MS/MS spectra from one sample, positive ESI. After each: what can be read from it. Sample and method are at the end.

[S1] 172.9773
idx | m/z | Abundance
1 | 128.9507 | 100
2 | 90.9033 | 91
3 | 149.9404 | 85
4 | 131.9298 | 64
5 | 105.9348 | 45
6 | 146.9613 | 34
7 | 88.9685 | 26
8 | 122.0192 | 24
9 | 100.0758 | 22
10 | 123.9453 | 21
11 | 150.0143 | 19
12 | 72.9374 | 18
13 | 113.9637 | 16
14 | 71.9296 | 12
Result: Reads as inorganic or metal-containing ion. tR 32 s.

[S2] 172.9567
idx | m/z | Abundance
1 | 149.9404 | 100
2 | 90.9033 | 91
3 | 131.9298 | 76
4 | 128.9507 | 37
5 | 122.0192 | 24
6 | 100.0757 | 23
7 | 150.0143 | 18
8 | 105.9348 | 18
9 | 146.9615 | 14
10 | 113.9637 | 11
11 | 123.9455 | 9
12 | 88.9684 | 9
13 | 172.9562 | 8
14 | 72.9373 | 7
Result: Reads as inorganic or metal-containing ion. This scan alone may not settle the call. tR 33 s.

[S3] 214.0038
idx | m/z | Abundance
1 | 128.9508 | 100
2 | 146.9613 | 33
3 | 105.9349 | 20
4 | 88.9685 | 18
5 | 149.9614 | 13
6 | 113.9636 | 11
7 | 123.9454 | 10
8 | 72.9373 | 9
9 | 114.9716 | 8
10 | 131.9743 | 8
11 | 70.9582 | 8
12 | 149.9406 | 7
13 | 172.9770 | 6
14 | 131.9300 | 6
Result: Reads as inorganic or metal-containing ion. tR 38 s.

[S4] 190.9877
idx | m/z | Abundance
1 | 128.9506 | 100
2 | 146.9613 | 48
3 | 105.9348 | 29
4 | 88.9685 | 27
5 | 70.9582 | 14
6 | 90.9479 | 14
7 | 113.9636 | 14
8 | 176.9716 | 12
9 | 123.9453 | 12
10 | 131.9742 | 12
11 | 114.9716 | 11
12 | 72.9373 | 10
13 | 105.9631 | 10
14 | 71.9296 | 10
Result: Reads as inorganic or metal-containing ion. tR 40 s.

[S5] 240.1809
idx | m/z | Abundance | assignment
1 | 195.1227 | 100 | C8H19O5+ (C2H7N lost)
2 | 89.0598 | 80 | C4H9O2+
3 | 133.0859 | 39 | 
4 | 177.1125 | 9 | C8H17O4+ (C2H9NO lost)
5 | 90.0631 | 8 | 
6 | 107.0703 | 7 | C4H11O3+ from *OCCOCCO
7 | 151.0960 | 6 | C6H15O4+ from *OCCOCCOCCO
8 | 134.0898 | 4 | 
Result: [M+NH4]+ of C10H22O5, probably 3,6,9,12-Tetraoxatetradecan-1-ol, CCOCCOCCOCCOCCO. Class: Organooxygen compounds. tR 42 s.
Structure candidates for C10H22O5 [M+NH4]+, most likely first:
  3,6,9,12-Tetraoxatetradecan-1-ol, CCOCCOCCOCCOCCO 0.73
  not listed 0.27

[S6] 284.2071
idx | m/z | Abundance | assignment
1 | 239.1490 | 100 | C10H23O6+ (C2H7N lost)
2 | 89.0598 | 90 | C4H9O2+
3 | 133.0859 | 65 | C6H13O3+
4 | 177.1122 | 15 | 
5 | 195.1229 | 6 | C8H19O5+ (C4H11NO lost)
6 | 151.0964 | 6 | C6H15O4+
Result: Tentatively 3,6,9,12,15-Pentaoxaheptadecan-1-ol, CCOCCOCCOCCOCCOCCO (C12H26O6, [M+NH4]+). Class: Organooxygen compounds. tR 43 s.
Structure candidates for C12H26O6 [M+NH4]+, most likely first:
  3,6,9,12,15-Pentaoxaheptadecan-1-ol, CCOCCOCCOCCOCCOCCO 0.55
  not listed 0.45

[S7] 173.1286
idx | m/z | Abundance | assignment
1 | 100.0757 | 100 | C5H10NO+ (C3H7NO lost)
2 | 99.0917 | 26 | C5H11N2+ (C3H6O2 lost)
3 | 117.1022 | 13 | C5H13N2O+ (C3H4O lost)
Result: Tentatively N-[2-(propanoylamino)ethyl]propanamide, CCC(=O)NCCNC(=O)CC (C8H16N2O2, [M+H]+). Class: Carboxylic acids and derivatives. tR 45 s.
Structure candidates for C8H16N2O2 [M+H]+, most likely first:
  N-[2-(propanoylamino)ethyl]propanamide, CCC(=O)NCCNC(=O)CC 0.53
  not listed 0.47

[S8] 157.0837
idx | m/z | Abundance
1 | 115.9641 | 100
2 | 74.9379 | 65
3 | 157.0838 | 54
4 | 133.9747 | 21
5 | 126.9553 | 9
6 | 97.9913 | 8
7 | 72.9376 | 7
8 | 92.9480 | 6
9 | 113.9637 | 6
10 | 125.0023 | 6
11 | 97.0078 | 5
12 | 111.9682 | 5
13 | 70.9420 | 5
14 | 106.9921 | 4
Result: The ion is C6H14NaO3+. Another ion of the same compound would help confirm this. Much of the strong signal is not assigned to this ion. tR 48 s.

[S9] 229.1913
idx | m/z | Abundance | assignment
1 | 100.1120 | 100 | C6H14N+
2 | 173.1648 | 62 | C9H21N2O+ (C3H4O lost)
3 | 156.1384 | 41 | C9H18NO+ (C3H7NO lost)
4 | 229.1911 | 24 | C12H25N2O2+ precursor
5 | 86.0602 | 6 | C4H8NO+
6 | 83.0858 | 5 | C6H11+
7 | 117.1386 | 5 | C6H17N2+
8 | 211.1803 | 3 | 
Result: [M+H]+ of C12H24N2O2; a weak lead is N-[6-(propanoylamino)hexyl]propanamide, CCC(=O)NCCCCCCNC(=O)CC or something close to it. Class: Carboxylic acids and derivatives. tR 98 s.
Structure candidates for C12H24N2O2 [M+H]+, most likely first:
  N-[6-(propanoylamino)hexyl]propanamide, CCC(=O)NCCCCCCNC(=O)CC 0.43
  not listed 0.57

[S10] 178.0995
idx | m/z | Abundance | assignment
1 | 119.0491 | 100 | 
2 | 91.0542 | 71 | 
3 | 97.1012 | 60 | C7H13+ (CH4ClNO lost)
4 | 178.0991 | 46 | C8H17ClNO+ precursor
5 | 83.0856 | 38 | C6H11+ (C2H6ClNO lost)
6 | 125.0961 | 27 | 
7 | 100.1120 | 9 | C6H14N+ (C2H3ClO lost)
8 | 107.0854 | 9 | 
9 | 86.0602 | 9 | C4H8NO+ (C4H9Cl lost)
10 | 100.0755 | 6 | C5H10NO+ (C3H7Cl lost)
11 | 81.0699 | 5 | C6H9+ (C2H8ClNO lost)
12 | 79.0544 | 5 | C6H7+ (C2H10ClNO lost)
13 | 142.1228 | 4 | C8H16NO+ (HCl lost)
Result: [M+H]+ of C8H16ClNO; a weak lead is 8-chlorooctanamide, NC(=O)CCCCCCCCl or something close to it. tR 203 s.
Structure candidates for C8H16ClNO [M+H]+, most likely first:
  8-chlorooctanamide, NC(=O)CCCCCCCCl 0.32
  not listed 0.68

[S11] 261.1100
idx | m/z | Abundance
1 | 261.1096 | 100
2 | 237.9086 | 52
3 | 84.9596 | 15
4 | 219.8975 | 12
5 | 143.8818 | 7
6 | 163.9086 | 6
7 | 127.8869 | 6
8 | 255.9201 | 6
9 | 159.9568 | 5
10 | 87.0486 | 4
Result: Reads as inorganic or metal-containing ion. This scan alone may not settle the call. tR 232 s.

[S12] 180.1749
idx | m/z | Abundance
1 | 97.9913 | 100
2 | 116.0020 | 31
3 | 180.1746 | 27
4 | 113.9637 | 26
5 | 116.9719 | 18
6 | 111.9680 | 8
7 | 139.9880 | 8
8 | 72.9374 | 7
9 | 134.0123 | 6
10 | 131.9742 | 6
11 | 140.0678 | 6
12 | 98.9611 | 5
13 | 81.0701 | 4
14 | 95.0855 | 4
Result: The ion is C12H22N+. May be an in-source fragment. Much of the strong signal is not assigned to this ion. tR 240 s.

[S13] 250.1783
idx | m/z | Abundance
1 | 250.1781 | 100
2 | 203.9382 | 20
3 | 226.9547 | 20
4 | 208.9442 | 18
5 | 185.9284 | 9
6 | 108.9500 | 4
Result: The ion is C13H25NNaO2+. Another ion of the same compound would help confirm this. tR 267 s.

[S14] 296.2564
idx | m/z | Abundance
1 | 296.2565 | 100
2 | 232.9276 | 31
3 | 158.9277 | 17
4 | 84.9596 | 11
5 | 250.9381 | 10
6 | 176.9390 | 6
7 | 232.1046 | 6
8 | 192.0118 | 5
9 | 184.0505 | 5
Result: Reads as inorganic or metal-containing ion. This scan alone may not settle the call. tR 271 s.

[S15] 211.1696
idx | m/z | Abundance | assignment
1 | 95.0856 | 100 | C7H11+
2 | 81.0701 | 50 | C6H9+
3 | 109.1013 | 47 | C8H13+
4 | 175.1485 | 37 | C13H19+ (2 H2O lost)
5 | 83.0857 | 32 | C6H11+
6 | 133.1013 | 32 | C10H13+ (C3H10O2 lost)
7 | 119.0855 | 30 | 
8 | 93.0698 | 28 | C7H9+
9 | 91.0542 | 23 | C7H7+
10 | 107.0857 | 18 | C8H11+
11 | 97.1013 | 18 | C7H13+
12 | 105.0701 | 15 | C8H9+
13 | 79.0544 | 15 | C6H7+
14 | 147.1167 | 13 | C11H15+ (C2H8O2 lost)
Result: Likely the lipid FA 13:1;O (C13H24O3, [M+H-H2O]+). tR 281 s.

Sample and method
MS platform: Q Exactive
Method: C18-polar chromatography, positive mode, Q Exactive
Run type: blank
Title: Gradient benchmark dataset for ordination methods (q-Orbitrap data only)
